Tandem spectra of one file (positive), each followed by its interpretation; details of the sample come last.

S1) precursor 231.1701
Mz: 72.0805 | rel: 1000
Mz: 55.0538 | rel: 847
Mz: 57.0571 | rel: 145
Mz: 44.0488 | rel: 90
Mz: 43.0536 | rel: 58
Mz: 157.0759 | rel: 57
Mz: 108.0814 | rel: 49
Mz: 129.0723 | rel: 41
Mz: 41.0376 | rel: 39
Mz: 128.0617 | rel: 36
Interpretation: [M+H]+ of C11H22N2O3; a weak lead is Valylleucine, CC(C)CC(NC(=O)C(N)C(C)C)C(=O)O or something close to it. Elutes at 2.1 min.
Candidates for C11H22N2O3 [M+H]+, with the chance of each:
  Valylleucine, CC(C)CC(NC(=O)C(N)C(C)C)C(=O)O, p=58%
  ValylIsoleucine, CCC(C)C(NC(=O)C(N)C(C)C)C(=O)O, p=4%
  not listed, p=38%
Peak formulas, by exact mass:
  m/z 43.0536 C3H7+ (loss of C8H16N2O3)
  m/z 44.0488 C2H6N+ (loss of C9H17NO3)
  m/z 55.0538 C4H7+ (loss of C7H16N2O3)
  m/z 72.0805 C4H10N+ (loss of C7H13NO3)
  m/z 108.0814 C7H10N+ (loss of C4H13NO3)

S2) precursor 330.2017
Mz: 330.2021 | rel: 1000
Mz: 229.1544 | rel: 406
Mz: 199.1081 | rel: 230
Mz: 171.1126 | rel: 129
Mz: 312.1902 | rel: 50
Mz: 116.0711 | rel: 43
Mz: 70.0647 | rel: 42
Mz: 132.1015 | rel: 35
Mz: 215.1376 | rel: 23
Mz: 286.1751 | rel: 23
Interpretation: [M+H]+ of C15H27N3O5; a weak lead is Thr-Pro-Ile, CCC(C)C(NC(=O)C1CCCN1C(=O)C(N)C(C)O)C(=O)O or something close to it. Elutes at 2.1 min.
Candidates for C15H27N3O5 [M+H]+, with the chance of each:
  Thr-Pro-Ile, CCC(C)C(NC(=O)C1CCCN1C(=O)C(N)C(C)O)C(=O)O, p=42%
  Thr-Pro-Leu, CC(C)CC(NC(=O)C1CCCN1C(=O)C(N)C(C)O)C(=O)O, p=17%
  not listed, p=41%
Peak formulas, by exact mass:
  m/z 70.0647 C4H8N+
  m/z 116.0711 C5H10NO2+
  m/z 132.1015 C6H14NO2+ (loss of C9H14N2O3)
  m/z 171.1126 C8H15N2O2+ (loss of C7H13NO3)
  m/z 199.1081 C9H15N2O3+ (loss of C6H13NO2)
  m/z 229.1544 C11H21N2O3+ (loss of C4H7NO2)
  m/z 286.1751 C13H24N3O4+ (loss of C2H4O)
  m/z 312.1902 C15H26N3O4+ (loss of H2O)
  m/z 330.2021 C15H28N3O5+ precursor

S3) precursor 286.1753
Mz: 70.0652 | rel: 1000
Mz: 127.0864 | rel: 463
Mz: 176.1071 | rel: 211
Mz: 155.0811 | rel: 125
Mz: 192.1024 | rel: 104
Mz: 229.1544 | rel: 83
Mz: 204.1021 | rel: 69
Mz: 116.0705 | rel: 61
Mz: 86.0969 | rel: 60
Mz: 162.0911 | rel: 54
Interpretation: Likely formula C13H23N3O4 ([M+H]+, ion C13H24N3O4+). A better scan would help confirm this. Elutes at 2.1 min.
Peak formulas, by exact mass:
  m/z 70.0652 C4H8N+
  m/z 86.0969 C5H12N+
  m/z 116.0705 C5H10NO2+ (loss of C8H14N2O2)
  m/z 127.0864 C6H11N2O+ (loss of C7H13NO3)
  m/z 155.0811 C7H11N2O2+ (loss of C6H13NO2)
  m/z 162.0911 C10H12NO+ (loss of C3H12N2O3)
  m/z 176.1071 C11H14NO+ (loss of C2H10N2O3)
  m/z 192.1024 C11H14NO2+ (loss of C2H10N2O2)
  m/z 204.1021 C12H14NO2+ (loss of CH10N2O2)
  m/z 229.1544 C11H21N2O3+ (loss of C2H3NO)

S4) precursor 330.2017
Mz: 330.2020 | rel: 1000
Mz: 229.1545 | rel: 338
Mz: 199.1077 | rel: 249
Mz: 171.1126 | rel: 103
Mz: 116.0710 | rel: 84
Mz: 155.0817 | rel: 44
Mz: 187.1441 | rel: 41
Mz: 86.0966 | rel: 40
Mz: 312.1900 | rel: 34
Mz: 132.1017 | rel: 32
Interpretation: [M+H]+ of C15H27N3O5; a weak lead is Thr-Pro-Ile, CCC(C)C(NC(=O)C1CCCN1C(=O)C(N)C(C)O)C(=O)O or something close to it. Elutes at 2.1 min.
Candidates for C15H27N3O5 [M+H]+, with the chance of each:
  Thr-Pro-Ile, CCC(C)C(NC(=O)C1CCCN1C(=O)C(N)C(C)O)C(=O)O, p=42%
  Thr-Pro-Leu, CC(C)CC(NC(=O)C1CCCN1C(=O)C(N)C(C)O)C(=O)O, p=17%
  not listed, p=41%
Peak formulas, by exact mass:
  m/z 86.0966 C5H12N+
  m/z 116.0710 C5H10NO2+
  m/z 132.1017 C6H14NO2+ (loss of C9H14N2O3)
  m/z 155.0817 C7H11N2O2+ (loss of C8H17NO3)
  m/z 171.1126 C8H15N2O2+ (loss of C7H13NO3)
  m/z 187.1441 C9H19N2O2+ (loss of C6H9NO3)
  m/z 199.1077 C9H15N2O3+ (loss of C6H13NO2)
  m/z 229.1545 C11H21N2O3+ (loss of C4H7NO2)
  m/z 312.1900 C15H26N3O4+ (loss of H2O)
  m/z 330.2020 C15H28N3O5+ precursor

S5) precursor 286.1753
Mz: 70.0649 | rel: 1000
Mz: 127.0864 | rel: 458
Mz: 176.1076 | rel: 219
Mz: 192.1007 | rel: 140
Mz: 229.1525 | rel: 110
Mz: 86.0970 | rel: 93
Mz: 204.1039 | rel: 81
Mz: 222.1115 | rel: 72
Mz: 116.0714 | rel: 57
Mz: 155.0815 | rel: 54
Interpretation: Likely formula C13H23N3O4 ([M+H]+, ion C13H24N3O4+). A better scan would help confirm this. Elutes at 2.1 min.
Peak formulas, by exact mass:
  m/z 70.0649 C4H8N+
  m/z 86.0970 C5H12N+
  m/z 116.0714 C5H10NO2+ (loss of C8H14N2O2)
  m/z 127.0864 C6H11N2O+ (loss of C7H13NO3)
  m/z 155.0815 C7H11N2O2+ (loss of C6H13NO2)
  m/z 176.1076 C11H14NO+ (loss of C2H10N2O3)
  m/z 192.1007 C11H14NO2+ (loss of C2H10N2O2)
  m/z 222.1115 C12H16NO3+ (loss of CH8N2O)

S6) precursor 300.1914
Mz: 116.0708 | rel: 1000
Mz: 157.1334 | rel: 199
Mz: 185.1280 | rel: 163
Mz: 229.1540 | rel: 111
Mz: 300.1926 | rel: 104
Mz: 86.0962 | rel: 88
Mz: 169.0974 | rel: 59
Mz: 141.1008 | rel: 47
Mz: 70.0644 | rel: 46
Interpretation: [M+H]+ of C14H25N3O4; a weak lead is Ala-Pro-Ile, CCC(C)C(NC(=O)C1CCCN1C(=O)C(C)N)C(=O)O or something close to it. Elutes at 2.1 min.
Candidates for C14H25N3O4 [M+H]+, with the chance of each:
  Ala-Pro-Ile, CCC(C)C(NC(=O)C1CCCN1C(=O)C(C)N)C(=O)O, p=29%
  Ala-Ile-Pro, CCC(C)C(NC(=O)C(C)N)C(=O)N1CCCC1C(=O)O, p=9%
  Ala-Pro-Leu, CC(C)CC(NC(=O)C1CCCN1C(=O)C(C)N)C(=O)O, p=6%
  Ala-Leu-Pro, CC(C)CC(NC(=O)C(C)N)C(=O)N1CCCC1C(=O)O, p=4%
  not listed, p=52%
Peak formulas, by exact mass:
  m/z 70.0644 C4H8N+
  m/z 86.0962 C5H12N+
  m/z 116.0708 C5H10NO2+ (loss of C9H16N2O2)
  m/z 157.1334 C8H17N2O+ (loss of C6H9NO3)
  m/z 169.0974 C8H13N2O2+ (loss of C6H13NO2)
  m/z 185.1280 C9H17N2O2+ (loss of C5H9NO2)
  m/z 229.1540 C11H21N2O3+ (loss of C3H5NO)
  m/z 300.1926 C14H26N3O4+ precursor

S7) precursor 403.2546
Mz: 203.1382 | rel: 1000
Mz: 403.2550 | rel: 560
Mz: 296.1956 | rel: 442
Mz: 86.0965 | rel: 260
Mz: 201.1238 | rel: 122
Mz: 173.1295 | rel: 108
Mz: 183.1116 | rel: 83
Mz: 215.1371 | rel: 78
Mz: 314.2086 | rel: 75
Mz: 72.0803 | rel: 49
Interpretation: By mass alone: 86.0965 C5H12N+. Formula candidates: C18H35N4O6+ 0.25. Elutes at 2.1 min.

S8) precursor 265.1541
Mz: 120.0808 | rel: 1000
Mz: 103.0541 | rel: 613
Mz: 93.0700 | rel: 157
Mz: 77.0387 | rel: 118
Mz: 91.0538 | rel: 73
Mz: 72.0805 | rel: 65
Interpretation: [M+H]+ of C14H20N2O3; a weak lead is Phenylalanylvaline, CC(C)C(NC(=O)C(N)Cc1ccccc1)C(=O)O or something close to it. Elutes at 2.1 min.
Candidates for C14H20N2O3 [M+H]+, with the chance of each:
  Phenylalanylvaline, CC(C)C(NC(=O)C(N)Cc1ccccc1)C(=O)O, p=65%
  not listed, p=35%
Peak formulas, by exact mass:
  m/z 72.0805 C4H10N+ (loss of C10H11NO3)
  m/z 77.0387 C6H5+ (loss of C8H16N2O3)
  m/z 91.0538 C7H7+ (loss of C7H14N2O3)
  m/z 93.0700 C7H9+ (loss of C7H12N2O3)
  m/z 103.0541 C8H7+ (loss of C6H14N2O3)
  m/z 120.0808 C8H10N+ (loss of C6H11NO3)

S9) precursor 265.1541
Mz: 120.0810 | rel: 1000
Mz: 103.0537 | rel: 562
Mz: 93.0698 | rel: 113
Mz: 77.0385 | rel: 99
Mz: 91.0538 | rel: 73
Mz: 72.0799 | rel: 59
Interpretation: [M+H]+ of C14H20N2O3; a weak lead is Phenylalanylvaline, CC(C)C(NC(=O)C(N)Cc1ccccc1)C(=O)O or something close to it. Elutes at 2.1 min.
Candidates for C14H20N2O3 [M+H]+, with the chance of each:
  Phenylalanylvaline, CC(C)C(NC(=O)C(N)Cc1ccccc1)C(=O)O, p=65%
  not listed, p=35%
Peak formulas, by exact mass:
  m/z 72.0799 C4H10N+ (loss of C10H11NO3)
  m/z 77.0385 C6H5+ (loss of C8H16N2O3)
  m/z 91.0538 C7H7+ (loss of C7H14N2O3)
  m/z 93.0698 C7H9+ (loss of C7H12N2O3)
  m/z 103.0537 C8H7+ (loss of C6H14N2O3)
  m/z 120.0810 C8H10N+ (loss of C6H11NO3)

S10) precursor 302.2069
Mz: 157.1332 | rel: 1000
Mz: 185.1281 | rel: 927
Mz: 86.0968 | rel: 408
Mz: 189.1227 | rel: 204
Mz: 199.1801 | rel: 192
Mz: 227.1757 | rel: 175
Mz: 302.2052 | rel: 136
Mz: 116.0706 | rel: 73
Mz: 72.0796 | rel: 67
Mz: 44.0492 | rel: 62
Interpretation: [M+H]+ of C14H27N3O4; a weak lead is Ala-Ile-Val, CCC(C)C(NC(=O)C(C)N)C(=O)NC(C(=O)O)C(C)C or something close to it. Elutes at 2.2 min.
Candidates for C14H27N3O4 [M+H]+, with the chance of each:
  Ala-Ile-Val, CCC(C)C(NC(=O)C(C)N)C(=O)NC(C(=O)O)C(C)C, p=55%
  Ala-Leu-Val, CC(C)CC(NC(=O)C(C)N)C(=O)NC(C(=O)O)C(C)C, p=6%
  not listed, p=39%
Peak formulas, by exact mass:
  m/z 44.0492 C2H6N+
  m/z 86.0968 C5H12N+
  m/z 116.0706 C5H10NO2+ (loss of C9H18N2O2)
  m/z 157.1332 C8H17N2O+ (loss of C6H11NO3)
  m/z 185.1281 C9H17N2O2+ (loss of C5H11NO2)
  m/z 189.1227 C8H17N2O3+ (loss of C6H11NO)
  m/z 199.1801 C11H23N2O+ (loss of C3H5NO3)
  m/z 227.1757 C12H23N2O2+ (loss of C2H5NO2)
  m/z 302.2052 C14H28N3O4+ precursor

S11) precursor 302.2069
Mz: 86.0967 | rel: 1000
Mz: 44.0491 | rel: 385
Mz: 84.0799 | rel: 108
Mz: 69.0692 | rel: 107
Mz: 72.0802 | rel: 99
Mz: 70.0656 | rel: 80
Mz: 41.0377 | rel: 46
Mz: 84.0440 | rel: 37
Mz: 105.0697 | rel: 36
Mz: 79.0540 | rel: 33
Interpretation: Likely formula C14H27N3O4 ([M+H]+, ion C14H28N3O4+). Elutes at 2.2 min.
Candidates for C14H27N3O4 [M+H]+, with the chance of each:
  Ile-Ala-Val, CCC(C)C(N)C(=O)NC(C)C(=O)NC(C(=O)O)C(C)C, p=8%
  Leu-Ala-Val, CC(C)CC(N)C(=O)NC(C)C(=O)NC(C(=O)O)C(C)C, p=6%
  Ile-Gly-Ile, CCC(C)C(N)C(=O)NCC(=O)NC(C(=O)O)C(C)CC, p=5%
  Ala-Ile-Val, CCC(C)C(NC(=O)C(C)N)C(=O)NC(C(=O)O)C(C)C, p=4%
  not listed, p=77%
Peak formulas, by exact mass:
  m/z 41.0377 C3H5+
  m/z 44.0491 C2H6N+
  m/z 69.0692 C5H9+
  m/z 70.0656 C4H8N+
  m/z 72.0802 C4H10N+
  m/z 84.0799 C5H10N+
  m/z 86.0967 C5H12N+

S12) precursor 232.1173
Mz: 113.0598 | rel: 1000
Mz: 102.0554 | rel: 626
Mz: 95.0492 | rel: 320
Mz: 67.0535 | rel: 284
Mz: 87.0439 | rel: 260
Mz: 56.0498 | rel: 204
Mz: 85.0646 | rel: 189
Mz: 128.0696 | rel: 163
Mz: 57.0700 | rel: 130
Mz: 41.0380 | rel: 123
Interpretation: Likely formula C10H17NO5 ([M+H]+, ion C10H18NO5+). Elutes at 2.2 min.
Candidates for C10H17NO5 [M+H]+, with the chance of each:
  CC(=CC(=O)N(O)CCCC(=O)O)CCO (in silico), p=18%
  not listed, p=82%
Peak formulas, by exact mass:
  m/z 41.0380 C3H5+ (loss of C7H13NO5)
  m/z 56.0498 C3H6N+ (loss of C7H12O5)
  m/z 57.0700 C4H9+ (loss of C6H9NO5)
  m/z 67.0535 C5H7+ (loss of C5H11NO5)
  m/z 85.0646 C5H9O+ (loss of C5H9NO4)
  m/z 87.0439 C4H7O2+ (loss of C6H11NO3)
  m/z 95.0492 C6H7O+ (loss of C4H11NO4)
  m/z 102.0554 C4H8NO2+ (loss of C6H10O3)
  m/z 113.0598 C6H9O2+ (loss of C4H9NO3)
  m/z 128.0696 C6H10NO2+ (loss of C4H8O3)

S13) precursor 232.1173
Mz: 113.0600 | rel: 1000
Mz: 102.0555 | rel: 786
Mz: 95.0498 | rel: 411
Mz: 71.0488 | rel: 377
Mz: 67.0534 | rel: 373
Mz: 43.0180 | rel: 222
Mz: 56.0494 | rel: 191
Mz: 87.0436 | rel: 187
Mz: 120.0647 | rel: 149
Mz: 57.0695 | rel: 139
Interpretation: Likely formula C10H17NO5 ([M+H]+, ion C10H18NO5+). Elutes at 2.2 min.
Candidates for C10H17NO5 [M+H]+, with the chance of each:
  CC(=CC(=O)N(O)CCCC(=O)O)CCO (in silico), p=18%
  not listed, p=82%
Peak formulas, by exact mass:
  m/z 43.0180 C2H3O+ (loss of C8H15NO4)
  m/z 56.0494 C3H6N+ (loss of C7H12O5)
  m/z 57.0695 C4H9+ (loss of C6H9NO5)
  m/z 67.0534 C5H7+ (loss of C5H11NO5)
  m/z 71.0488 C4H7O+ (loss of C6H11NO4)
  m/z 87.0436 C4H7O2+ (loss of C6H11NO3)
  m/z 95.0498 C6H7O+ (loss of C4H11NO4)
  m/z 102.0555 C4H8NO2+ (loss of C6H10O3)
  m/z 113.0600 C6H9O2+ (loss of C4H9NO3)
  m/z 120.0647 C4H10NO3+ (loss of C6H8O2)

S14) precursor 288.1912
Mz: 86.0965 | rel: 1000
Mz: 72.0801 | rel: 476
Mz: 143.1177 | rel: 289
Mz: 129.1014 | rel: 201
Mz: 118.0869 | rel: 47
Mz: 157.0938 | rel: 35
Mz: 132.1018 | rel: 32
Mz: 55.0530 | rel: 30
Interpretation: [M+H]+ of C13H25N3O4; a weak lead is Ile-Gly-Val, CCC(C)C(N)C(=O)NCC(=O)NC(C(=O)O)C(C)C or something close to it. Class: Polypeptides. Elutes at 2.2 min.
Candidates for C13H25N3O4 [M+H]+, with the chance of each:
  Ile-Gly-Val, CCC(C)C(N)C(=O)NCC(=O)NC(C(=O)O)C(C)C, p=54%
  Leu-Gly-Val, CC(C)CC(N)C(=O)NCC(=O)NC(C(=O)O)C(C)C, p=6%
  not listed, p=40%
Peak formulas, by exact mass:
  m/z 72.0801 C4H10N+
  m/z 86.0965 C5H12N+
  m/z 118.0869 C5H12NO2+ (loss of C8H14N2O2)
  m/z 129.1014 C6H13N2O+ (loss of C7H13NO3)
  m/z 143.1177 C7H15N2O+ (loss of C6H11NO3)

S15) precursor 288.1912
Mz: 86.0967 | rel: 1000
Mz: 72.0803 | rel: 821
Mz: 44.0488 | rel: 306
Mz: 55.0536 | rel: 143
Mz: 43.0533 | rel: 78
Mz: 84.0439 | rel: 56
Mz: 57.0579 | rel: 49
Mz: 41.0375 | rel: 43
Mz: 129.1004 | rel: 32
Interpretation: Likely formula C13H25N3O4 ([M+H]+, ion C13H26N3O4+). A better scan would help confirm this. Elutes at 2.2 min.
Candidates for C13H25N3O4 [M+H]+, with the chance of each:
  Val-Gly-Ile, CCC(C)C(NC(=O)CNC(=O)C(N)C(C)C)C(=O)O, p=23%
  Val-Ala-Val, CC(NC(=O)C(N)C(C)C)C(=O)NC(C(=O)O)C(C)C, p=7%
  Ile-Val-Gly, CCC(C)C(N)C(=O)NC(C(=O)NCC(=O)O)C(C)C, p=4%
  Val-Ile-Gly, CCC(C)C(NC(=O)C(N)C(C)C)C(=O)NCC(=O)O, p=4%
  not listed, p=62%
Peak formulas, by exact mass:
  m/z 43.0533 C3H7+
  m/z 44.0488 C2H6N+
  m/z 55.0536 C4H7+
  m/z 72.0803 C4H10N+
  m/z 84.0439 C4H6NO+
  m/z 86.0967 C5H12N+

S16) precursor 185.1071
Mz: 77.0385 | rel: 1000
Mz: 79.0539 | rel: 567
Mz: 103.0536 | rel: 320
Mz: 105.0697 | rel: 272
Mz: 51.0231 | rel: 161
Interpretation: Likely formula C12H13N2 ([M]+, ion C12H13N2+). Elutes at 2.2 min.
Candidates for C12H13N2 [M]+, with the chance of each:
  1-[(3-methylphenyl)methyl]pyrazin-1-ium, Cc1cccc(C[n+]2ccncc2)c1, p=22%
  1-(2-phenylethyl)pyrazin-1-ium, c1ccc(CC[n+]2ccncc2)cc1, p=13%
  1-[(2-methylphenyl)methyl]pyrazin-1-ium, Cc1ccccc1C[n+]1ccncc1, p=9%
  1-[(4-methylphenyl)methyl]pyrazin-1-ium, Cc1ccc(C[n+]2ccncc2)cc1, p=5%
  not listed, p=51%
Peak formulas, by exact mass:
  m/z 51.0231 C4H3+ (loss of C8H10N2)
  m/z 77.0385 C6H5+ (loss of C6H8N2)
  m/z 79.0539 C6H7+ (loss of C6H6N2)
  m/z 103.0536 C8H7+ (loss of C4H6N2)
  m/z 105.0697 C8H9+ (loss of C4H4N2)

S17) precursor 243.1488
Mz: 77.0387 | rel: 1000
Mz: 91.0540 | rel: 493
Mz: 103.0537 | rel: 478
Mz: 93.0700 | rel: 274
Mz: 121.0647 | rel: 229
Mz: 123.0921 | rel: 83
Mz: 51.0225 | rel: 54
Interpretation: Ion formula C15H19N2O+; adduct and structure open. A better scan would help confirm this. Elutes at 2.3 min.
Peak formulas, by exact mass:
  m/z 51.0225 C4H3+ (loss of C11H16N2O)
  m/z 77.0387 C6H5+ (loss of C9H14N2O)
  m/z 91.0540 C7H7+ (loss of C8H12N2O)
  m/z 93.0700 C7H9+ (loss of C8H10N2O)
  m/z 103.0537 C8H7+ (loss of C7H12N2O)
  m/z 121.0647 C8H9O+ (loss of C7H10N2)
  m/z 123.0921 C7H11N2+ (loss of C8H8O)

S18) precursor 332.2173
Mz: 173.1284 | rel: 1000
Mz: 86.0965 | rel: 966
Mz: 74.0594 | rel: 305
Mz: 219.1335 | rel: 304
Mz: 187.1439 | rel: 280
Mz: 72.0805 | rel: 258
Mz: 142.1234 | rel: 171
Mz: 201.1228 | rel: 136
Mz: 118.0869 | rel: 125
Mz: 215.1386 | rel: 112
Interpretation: Likely formula C15H29N3O5 ([M+H]+, ion C15H30N3O5+). Elutes at 2.3 min.
Candidates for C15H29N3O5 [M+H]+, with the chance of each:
  Leu-Thr-Val, CC(C)CC(N)C(=O)NC(C(=O)NC(C(=O)O)C(C)C)C(C)O, p=6%
  Ile-Thr-Val, CCC(C)C(N)C(=O)NC(C(=O)NC(C(=O)O)C(C)C)C(C)O, p=4%
  not listed, p=90%
Peak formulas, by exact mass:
  m/z 72.0805 C4H10N+
  m/z 74.0594 C3H8NO+
  m/z 86.0965 C5H12N+
  m/z 118.0869 C5H12NO2+
  m/z 142.1234 C8H16NO+ (loss of C7H14N2O4)
  m/z 173.1284 C8H17N2O2+ (loss of C7H13NO3)
  m/z 187.1439 C9H19N2O2+ (loss of C6H11NO3)
  m/z 201.1228 C9H17N2O3+ (loss of C6H13NO2)
  m/z 215.1386 C10H19N2O3+ (loss of C5H11NO2)
  m/z 219.1335 C9H19N2O4+ (loss of C6H11NO)

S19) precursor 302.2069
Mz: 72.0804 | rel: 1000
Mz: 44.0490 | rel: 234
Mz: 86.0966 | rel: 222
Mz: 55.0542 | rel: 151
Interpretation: Likely formula C14H27N3O4 ([M+H]+, ion C14H28N3O4+). A better scan would help confirm this. Elutes at 2.3 min.
Candidates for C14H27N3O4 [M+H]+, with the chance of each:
  CC(C)CC(N)C(=O)NCC(=O)NC(CC(C)C)C(=O)O, p=5%
  Gly-Leu-Leu, CC(C)CC(NC(=O)C(CC(C)C)NC(=O)CN)C(=O)O, p=4%
  Gly-Leu-Ile, CCC(C)C(NC(=O)C(CC(C)C)NC(=O)CN)C(=O)O, p=4%
  Gly-Ile-Leu, CCC(C)C(NC(=O)CN)C(=O)NC(CC(C)C)C(=O)O, p=3%
  not listed, p=84%
Peak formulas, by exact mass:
  m/z 44.0490 C2H6N+
  m/z 55.0542 C4H7+
  m/z 72.0804 C4H10N+
  m/z 86.0966 C5H12N+

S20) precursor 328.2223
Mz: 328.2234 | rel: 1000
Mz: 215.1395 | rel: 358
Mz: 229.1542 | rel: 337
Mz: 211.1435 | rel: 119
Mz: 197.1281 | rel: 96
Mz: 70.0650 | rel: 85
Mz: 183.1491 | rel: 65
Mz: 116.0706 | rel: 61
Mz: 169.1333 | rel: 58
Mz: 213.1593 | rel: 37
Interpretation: [M+H]+ of C16H29N3O4; a weak lead is CCC(C)C(NC(=O)C1CCCN1C(=O)C(N)C(C)C)C(=O)O or something close to it. Elutes at 2.4 min.
Candidates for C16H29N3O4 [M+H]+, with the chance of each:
  Ile-Pro-Val, CCC(C)C(N)C(=O)N1CCCC1C(=O)NC(C(=O)O)C(C)C, p=28%
  Leu-Pro-Val, CC(C)CC(N)C(=O)N1CCCC1C(=O)NC(C(=O)O)C(C)C, p=14%
  Diprotin B, CC(C)CC(NC(=O)C1CCCN1C(=O)C(N)C(C)C)C(=O)O, p=8%
  CCC(C)C(NC(=O)C1CCCN1C(=O)C(N)C(C)C)C(=O)O, p=6%
  not listed, p=44%
Peak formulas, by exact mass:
  m/z 70.0650 C4H8N+
  m/z 116.0706 C5H10NO2+
  m/z 169.1333 C9H17N2O+ (loss of C7H13NO3)
  m/z 183.1491 C10H19N2O+ (loss of C6H11NO3)
  m/z 197.1281 C10H17N2O2+ (loss of C6H13NO2)
  m/z 211.1435 C11H19N2O2+ (loss of C5H11NO2)
  m/z 213.1593 C11H21N2O2+ (loss of C5H9NO2)
  m/z 215.1395 C10H19N2O3+ (loss of C6H11NO)
  m/z 229.1542 C11H21N2O3+ (loss of C5H9NO)
  m/z 328.2234 C16H30N3O4+ precursor

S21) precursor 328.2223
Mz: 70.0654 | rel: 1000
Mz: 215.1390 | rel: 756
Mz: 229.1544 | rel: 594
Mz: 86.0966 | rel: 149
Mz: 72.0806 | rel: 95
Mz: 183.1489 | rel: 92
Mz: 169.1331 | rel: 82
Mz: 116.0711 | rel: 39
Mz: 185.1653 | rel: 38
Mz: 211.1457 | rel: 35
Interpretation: [M+H]+ of C16H29N3O4; a weak lead is Diprotin B, CC(C)CC(NC(=O)C1CCCN1C(=O)C(N)C(C)C)C(=O)O or something close to it. Elutes at 2.4 min.
Candidates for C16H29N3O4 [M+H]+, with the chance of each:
  Diprotin B, CC(C)CC(NC(=O)C1CCCN1C(=O)C(N)C(C)C)C(=O)O, p=30%
  CCC(C)C(NC(=O)C1CCCN1C(=O)C(N)C(C)C)C(=O)O, p=11%
  not listed, p=59%
Peak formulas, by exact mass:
  m/z 70.0654 C4H8N+
  m/z 72.0806 C4H10N+
  m/z 86.0966 C5H12N+
  m/z 169.1331 C9H17N2O+ (loss of C7H13NO3)
  m/z 183.1489 C10H19N2O+ (loss of C6H11NO3)
  m/z 215.1390 C10H19N2O3+ (loss of C6H11NO)
  m/z 229.1544 C11H21N2O3+ (loss of C5H9NO)

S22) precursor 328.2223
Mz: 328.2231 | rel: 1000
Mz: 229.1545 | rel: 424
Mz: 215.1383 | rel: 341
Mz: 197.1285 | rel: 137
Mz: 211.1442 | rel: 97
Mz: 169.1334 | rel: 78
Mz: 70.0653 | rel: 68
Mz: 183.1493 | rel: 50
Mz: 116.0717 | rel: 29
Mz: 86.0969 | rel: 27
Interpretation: [M+H]+ of C16H29N3O4; a weak lead is CCC(C)C(NC(=O)C1CCCN1C(=O)C(N)C(C)C)C(=O)O or something close to it. Elutes at 2.4 min.
Candidates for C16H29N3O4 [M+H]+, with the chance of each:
  Ile-Pro-Val, CCC(C)C(N)C(=O)N1CCCC1C(=O)NC(C(=O)O)C(C)C, p=28%
  Leu-Pro-Val, CC(C)CC(N)C(=O)N1CCCC1C(=O)NC(C(=O)O)C(C)C, p=14%
  Diprotin B, CC(C)CC(NC(=O)C1CCCN1C(=O)C(N)C(C)C)C(=O)O, p=8%
  CCC(C)C(NC(=O)C1CCCN1C(=O)C(N)C(C)C)C(=O)O, p=6%
  not listed, p=44%
Peak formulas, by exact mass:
  m/z 70.0653 C4H8N+
  m/z 86.0969 C5H12N+
  m/z 169.1334 C9H17N2O+ (loss of C7H13NO3)
  m/z 183.1493 C10H19N2O+ (loss of C6H11NO3)
  m/z 197.1285 C10H17N2O2+ (loss of C6H13NO2)
  m/z 211.1442 C11H19N2O2+ (loss of C5H11NO2)
  m/z 215.1383 C10H19N2O3+ (loss of C6H11NO)
  m/z 229.1545 C11H21N2O3+ (loss of C5H9NO)
  m/z 328.2231 C16H30N3O4+ precursor

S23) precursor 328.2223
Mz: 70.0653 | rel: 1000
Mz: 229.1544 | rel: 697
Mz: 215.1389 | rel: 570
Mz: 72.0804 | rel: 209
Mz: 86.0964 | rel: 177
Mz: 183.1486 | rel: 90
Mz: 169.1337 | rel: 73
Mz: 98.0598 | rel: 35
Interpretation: [M+H]+ of C16H29N3O4; a weak lead is Diprotin B, CC(C)CC(NC(=O)C1CCCN1C(=O)C(N)C(C)C)C(=O)O or something close to it. Elutes at 2.4 min.
Candidates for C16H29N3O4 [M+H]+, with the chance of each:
  Diprotin B, CC(C)CC(NC(=O)C1CCCN1C(=O)C(N)C(C)C)C(=O)O, p=30%
  CCC(C)C(NC(=O)C1CCCN1C(=O)C(N)C(C)C)C(=O)O, p=11%
  not listed, p=59%
Peak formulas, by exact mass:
  m/z 70.0653 C4H8N+
  m/z 72.0804 C4H10N+
  m/z 86.0964 C5H12N+
  m/z 169.1337 C9H17N2O+ (loss of C7H13NO3)
  m/z 183.1486 C10H19N2O+ (loss of C6H11NO3)
  m/z 215.1389 C10H19N2O3+ (loss of C6H11NO)
  m/z 229.1544 C11H21N2O3+ (loss of C5H9NO)

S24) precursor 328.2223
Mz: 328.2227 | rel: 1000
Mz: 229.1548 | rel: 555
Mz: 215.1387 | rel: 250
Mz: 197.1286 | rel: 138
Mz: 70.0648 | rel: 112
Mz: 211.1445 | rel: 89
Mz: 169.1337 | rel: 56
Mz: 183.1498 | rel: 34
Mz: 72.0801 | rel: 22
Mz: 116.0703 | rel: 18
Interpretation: [M+H]+ of C16H29N3O4; a weak lead is Diprotin B, CC(C)CC(NC(=O)C1CCCN1C(=O)C(N)C(C)C)C(=O)O or something close to it. Class: Carboxylic acids and derivatives. Elutes at 2.4 min.
Candidates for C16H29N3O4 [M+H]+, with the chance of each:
  Diprotin B, CC(C)CC(NC(=O)C1CCCN1C(=O)C(N)C(C)C)C(=O)O, p=30%
  CCC(C)C(NC(=O)C1CCCN1C(=O)C(N)C(C)C)C(=O)O, p=11%
  not listed, p=59%
Peak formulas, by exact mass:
  m/z 70.0648 C4H8N+
  m/z 72.0801 C4H10N+
  m/z 169.1337 C9H17N2O+ (loss of C7H13NO3)
  m/z 183.1498 C10H19N2O+ (loss of C6H11NO3)
  m/z 197.1286 C10H17N2O2+ (loss of C6H13NO2)
  m/z 211.1445 C11H19N2O2+ (loss of C5H11NO2)
  m/z 215.1387 C10H19N2O3+ (loss of C6H11NO)
  m/z 229.1548 C11H21N2O3+ (loss of C5H9NO)
  m/z 328.2227 C16H30N3O4+ precursor

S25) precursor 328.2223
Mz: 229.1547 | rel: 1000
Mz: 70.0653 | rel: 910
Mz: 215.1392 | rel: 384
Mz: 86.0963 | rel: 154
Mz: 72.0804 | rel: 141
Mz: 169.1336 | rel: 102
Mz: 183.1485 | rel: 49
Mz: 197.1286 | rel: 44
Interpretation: [M+H]+ of C16H29N3O4; a weak lead is Diprotin B, CC(C)CC(NC(=O)C1CCCN1C(=O)C(N)C(C)C)C(=O)O or something close to it. Class: Carboxylic acids and derivatives. Elutes at 2.4 min.
Candidates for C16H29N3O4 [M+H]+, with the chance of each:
  Diprotin B, CC(C)CC(NC(=O)C1CCCN1C(=O)C(N)C(C)C)C(=O)O, p=30%
  CCC(C)C(NC(=O)C1CCCN1C(=O)C(N)C(C)C)C(=O)O, p=11%
  not listed, p=59%
Peak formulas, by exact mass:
  m/z 70.0653 C4H8N+
  m/z 72.0804 C4H10N+
  m/z 86.0963 C5H12N+
  m/z 169.1336 C9H17N2O+ (loss of C7H13NO3)
  m/z 183.1485 C10H19N2O+ (loss of C6H11NO3)
  m/z 197.1286 C10H17N2O2+ (loss of C6H13NO2)
  m/z 215.1392 C10H19N2O3+ (loss of C6H11NO)
  m/z 229.1547 C11H21N2O3+ (loss of C5H9NO)

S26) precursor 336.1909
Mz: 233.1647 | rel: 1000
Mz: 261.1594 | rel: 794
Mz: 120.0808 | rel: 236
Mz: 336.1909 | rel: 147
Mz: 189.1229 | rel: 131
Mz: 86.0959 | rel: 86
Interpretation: [M+H]+ of C17H25N3O4; a weak lead is Phe-Leu-Gly, CC(C)CC(NC(=O)C(N)Cc1ccccc1)C(=O)NCC(=O)O or something close to it. Elutes at 2.4 min.
Candidates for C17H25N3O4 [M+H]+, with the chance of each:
  Phe-Leu-Gly, CC(C)CC(NC(=O)C(N)Cc1ccccc1)C(=O)NCC(=O)O, p=13%
  Phe-Ile-Gly, CCC(C)C(NC(=O)C(N)Cc1ccccc1)C(=O)NCC(=O)O, p=8%
  not listed, p=79%
Peak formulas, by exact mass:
  m/z 86.0959 C5H12N+
  m/z 120.0808 C8H10N+
  m/z 189.1229 C8H17N2O3+ (loss of C9H9NO)
  m/z 233.1647 C14H21N2O+ (loss of C3H5NO3)
  m/z 261.1594 C15H21N2O2+ (loss of C2H5NO2)
  m/z 336.1909 C17H26N3O4+ precursor

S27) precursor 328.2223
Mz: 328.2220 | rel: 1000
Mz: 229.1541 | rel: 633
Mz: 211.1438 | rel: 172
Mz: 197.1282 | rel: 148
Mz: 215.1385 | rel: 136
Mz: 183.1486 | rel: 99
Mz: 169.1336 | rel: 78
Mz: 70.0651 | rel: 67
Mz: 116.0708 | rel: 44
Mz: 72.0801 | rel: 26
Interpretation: [M+H]+ of C16H29N3O4; a weak lead is Diprotin B, CC(C)CC(NC(=O)C1CCCN1C(=O)C(N)C(C)C)C(=O)O or something close to it. Elutes at 2.4 min.
Candidates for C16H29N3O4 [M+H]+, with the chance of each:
  Diprotin B, CC(C)CC(NC(=O)C1CCCN1C(=O)C(N)C(C)C)C(=O)O, p=30%
  CCC(C)C(NC(=O)C1CCCN1C(=O)C(N)C(C)C)C(=O)O, p=11%
  not listed, p=59%
Peak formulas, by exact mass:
  m/z 70.0651 C4H8N+
  m/z 72.0801 C4H10N+
  m/z 116.0708 C5H10NO2+
  m/z 169.1336 C9H17N2O+ (loss of C7H13NO3)
  m/z 183.1486 C10H19N2O+ (loss of C6H11NO3)
  m/z 197.1282 C10H17N2O2+ (loss of C6H13NO2)
  m/z 211.1438 C11H19N2O2+ (loss of C5H11NO2)
  m/z 215.1385 C10H19N2O3+ (loss of C6H11NO)
  m/z 229.1541 C11H21N2O3+ (loss of C5H9NO)
  m/z 328.2220 C16H30N3O4+ precursor

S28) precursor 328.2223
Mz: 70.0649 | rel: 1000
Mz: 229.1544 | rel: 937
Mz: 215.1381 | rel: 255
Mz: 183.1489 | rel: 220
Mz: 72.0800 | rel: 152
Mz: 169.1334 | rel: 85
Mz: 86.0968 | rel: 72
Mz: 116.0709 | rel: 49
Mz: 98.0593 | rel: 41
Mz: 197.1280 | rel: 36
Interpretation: [M+H]+ of C16H29N3O4; a weak lead is Diprotin B, CC(C)CC(NC(=O)C1CCCN1C(=O)C(N)C(C)C)C(=O)O or something close to it. Elutes at 2.4 min.
Candidates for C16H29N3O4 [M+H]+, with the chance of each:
  Diprotin B, CC(C)CC(NC(=O)C1CCCN1C(=O)C(N)C(C)C)C(=O)O, p=30%
  CCC(C)C(NC(=O)C1CCCN1C(=O)C(N)C(C)C)C(=O)O, p=11%
  not listed, p=59%
Peak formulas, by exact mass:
  m/z 70.0649 C4H8N+
  m/z 72.0800 C4H10N+
  m/z 86.0968 C5H12N+
  m/z 98.0593 C5H8NO+
  m/z 116.0709 C5H10NO2+
  m/z 169.1334 C9H17N2O+ (loss of C7H13NO3)
  m/z 183.1489 C10H19N2O+ (loss of C6H11NO3)
  m/z 215.1381 C10H19N2O3+ (loss of C6H11NO)
  m/z 229.1544 C11H21N2O3+ (loss of C5H9NO)

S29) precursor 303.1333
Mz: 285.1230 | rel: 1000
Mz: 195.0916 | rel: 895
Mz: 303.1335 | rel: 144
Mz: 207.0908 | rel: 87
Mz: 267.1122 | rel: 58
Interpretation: [M+H]+ of C16H18N2O4; best candidate, uncertain: Aspergillspin B, OCC(O)C(O)CC(O)c1nccc2c1[nH]c1ccccc12. Elutes at 2.4 min.
Candidates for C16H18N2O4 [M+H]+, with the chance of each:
  Aspergillspin B, OCC(O)C(O)CC(O)c1nccc2c1[nH]c1ccccc12, p=61%
  not listed, p=39%
Peak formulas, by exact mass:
  m/z 195.0916 C13H11N2+ (loss of C3H8O4)
  m/z 207.0908 C14H11N2+ (loss of C2H8O4)
  m/z 267.1122 C16H15N2O2+ (loss of 2 H2O)
  m/z 285.1230 C16H17N2O3+ (loss of H2O)
  m/z 303.1335 C16H19N2O4+ precursor

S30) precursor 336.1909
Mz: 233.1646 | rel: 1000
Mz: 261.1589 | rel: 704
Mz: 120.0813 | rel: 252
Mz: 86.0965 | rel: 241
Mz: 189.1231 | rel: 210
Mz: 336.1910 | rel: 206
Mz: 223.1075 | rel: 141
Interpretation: [M+H]+ of C17H25N3O4; a weak lead is Phe-Leu-Gly, CC(C)CC(NC(=O)C(N)Cc1ccccc1)C(=O)NCC(=O)O or something close to it. Elutes at 2.5 min.
Candidates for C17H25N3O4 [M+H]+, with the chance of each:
  Phe-Leu-Gly, CC(C)CC(NC(=O)C(N)Cc1ccccc1)C(=O)NCC(=O)O, p=13%
  Phe-Ile-Gly, CCC(C)C(NC(=O)C(N)Cc1ccccc1)C(=O)NCC(=O)O, p=8%
  not listed, p=79%
Peak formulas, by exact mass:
  m/z 86.0965 C5H12N+
  m/z 120.0813 C8H10N+
  m/z 189.1231 C8H17N2O3+ (loss of C9H9NO)
  m/z 223.1075 C11H15N2O3+ (loss of C6H11NO)
  m/z 233.1646 C14H21N2O+ (loss of C3H5NO3)
  m/z 261.1589 C15H21N2O2+ (loss of C2H5NO2)
  m/z 336.1910 C17H26N3O4+ precursor

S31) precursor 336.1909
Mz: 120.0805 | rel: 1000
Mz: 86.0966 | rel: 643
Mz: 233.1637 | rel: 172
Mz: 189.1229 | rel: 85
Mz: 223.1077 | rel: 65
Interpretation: [M+H]+ of C17H25N3O4; a weak lead is Leu-Phe-Gly, CC(C)CC(N)C(=O)NC(Cc1ccccc1)C(=O)NCC(=O)O or something close to it. Elutes at 2.5 min.
Candidates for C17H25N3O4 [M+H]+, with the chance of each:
  Leu-Phe-Gly, CC(C)CC(N)C(=O)NC(Cc1ccccc1)C(=O)NCC(=O)O, p=38%
  Ile-Phe-Gly, CCC(C)C(N)C(=O)NC(Cc1ccccc1)C(=O)NCC(=O)O, p=7%
  not listed, p=55%
Peak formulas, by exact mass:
  m/z 86.0966 C5H12N+
  m/z 120.0805 C8H10N+
  m/z 189.1229 C8H17N2O3+ (loss of C9H9NO)
  m/z 223.1077 C11H15N2O3+ (loss of C6H11NO)
  m/z 233.1637 C14H21N2O+ (loss of C3H5NO3)

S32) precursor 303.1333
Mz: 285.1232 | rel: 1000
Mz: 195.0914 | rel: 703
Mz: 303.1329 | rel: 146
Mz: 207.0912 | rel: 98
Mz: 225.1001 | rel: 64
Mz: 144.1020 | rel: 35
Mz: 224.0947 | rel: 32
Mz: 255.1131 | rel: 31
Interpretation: [M+H]+ of C16H18N2O4; best candidate, uncertain: Aspergillspin B, OCC(O)C(O)CC(O)c1nccc2c1[nH]c1ccccc12. Elutes at 2.5 min.
Candidates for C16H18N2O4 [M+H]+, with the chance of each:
  Aspergillspin B, OCC(O)C(O)CC(O)c1nccc2c1[nH]c1ccccc12, p=61%
  not listed, p=39%
Peak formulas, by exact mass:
  m/z 195.0914 C13H11N2+ (loss of C3H8O4)
  m/z 207.0912 C14H11N2+ (loss of C2H8O4)
  m/z 285.1232 C16H17N2O3+ (loss of H2O)
  m/z 303.1329 C16H19N2O4+ precursor

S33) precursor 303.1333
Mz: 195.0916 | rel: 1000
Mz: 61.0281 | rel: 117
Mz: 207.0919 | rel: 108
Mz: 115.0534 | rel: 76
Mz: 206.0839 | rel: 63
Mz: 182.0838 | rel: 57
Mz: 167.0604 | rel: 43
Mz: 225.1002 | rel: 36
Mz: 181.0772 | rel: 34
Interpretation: [M+H]+ of C16H18N2O4; best candidate, uncertain: Aspergillspin B, OCC(O)C(O)CC(O)c1nccc2c1[nH]c1ccccc12. A better scan would help confirm this. Elutes at 2.5 min.
Candidates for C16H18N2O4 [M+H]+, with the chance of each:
  Aspergillspin B, OCC(O)C(O)CC(O)c1nccc2c1[nH]c1ccccc12, p=54%
  not listed, p=46%
Peak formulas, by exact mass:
  m/z 61.0281 C2H5O2+
  m/z 115.0534 C9H7+ (loss of C7H12N2O4)
  m/z 167.0604 C11H7N2+ (loss of C5H12O4)
  m/z 195.0916 C13H11N2+ (loss of C3H8O4)
  m/z 207.0919 C14H11N2+ (loss of C2H8O4)

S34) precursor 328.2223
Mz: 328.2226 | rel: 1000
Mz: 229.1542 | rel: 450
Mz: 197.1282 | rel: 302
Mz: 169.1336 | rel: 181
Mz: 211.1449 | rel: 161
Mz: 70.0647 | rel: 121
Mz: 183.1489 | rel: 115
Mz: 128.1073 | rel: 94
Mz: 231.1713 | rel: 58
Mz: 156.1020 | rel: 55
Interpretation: [M+H]+ of C16H29N3O4; a weak lead is Diprotin B, CC(C)CC(NC(=O)C1CCCN1C(=O)C(N)C(C)C)C(=O)O or something close to it. Elutes at 2.5 min.
Candidates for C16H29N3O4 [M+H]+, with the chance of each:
  Diprotin B, CC(C)CC(NC(=O)C1CCCN1C(=O)C(N)C(C)C)C(=O)O, p=30%
  CCC(C)C(NC(=O)C1CCCN1C(=O)C(N)C(C)C)C(=O)O, p=11%
  not listed, p=59%
Peak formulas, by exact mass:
  m/z 70.0647 C4H8N+
  m/z 128.1073 C7H14NO+
  m/z 156.1020 C8H14NO2+ (loss of C8H16N2O2)
  m/z 169.1336 C9H17N2O+ (loss of C7H13NO3)
  m/z 183.1489 C10H19N2O+ (loss of C6H11NO3)
  m/z 197.1282 C10H17N2O2+ (loss of C6H13NO2)
  m/z 229.1542 C11H21N2O3+ (loss of C5H9NO)
  m/z 328.2226 C16H30N3O4+ precursor

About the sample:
Source: Penicillium atrosanguineum
Acquired on: 6545 Q-TOF LC/MS
Preparation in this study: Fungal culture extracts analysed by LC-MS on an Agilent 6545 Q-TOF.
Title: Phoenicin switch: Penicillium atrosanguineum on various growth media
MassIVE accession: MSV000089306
